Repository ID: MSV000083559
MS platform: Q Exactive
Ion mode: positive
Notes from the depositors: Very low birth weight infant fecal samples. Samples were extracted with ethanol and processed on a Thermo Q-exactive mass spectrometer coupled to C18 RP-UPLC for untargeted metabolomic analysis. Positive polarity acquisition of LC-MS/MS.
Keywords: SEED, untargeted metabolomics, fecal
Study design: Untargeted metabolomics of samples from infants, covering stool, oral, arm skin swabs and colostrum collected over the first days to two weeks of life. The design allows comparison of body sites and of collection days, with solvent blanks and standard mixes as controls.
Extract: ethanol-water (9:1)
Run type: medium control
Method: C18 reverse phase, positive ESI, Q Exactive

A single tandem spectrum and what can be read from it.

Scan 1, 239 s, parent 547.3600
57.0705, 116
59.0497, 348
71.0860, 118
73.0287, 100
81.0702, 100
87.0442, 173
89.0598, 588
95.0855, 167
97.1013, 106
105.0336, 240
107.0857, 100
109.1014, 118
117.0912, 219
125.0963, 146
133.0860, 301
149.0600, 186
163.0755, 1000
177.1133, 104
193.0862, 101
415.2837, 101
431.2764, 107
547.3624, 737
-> Best ion formula, uncertain: C30H52NaO7+. The call may need more than this one scan. Confidence 0.56.
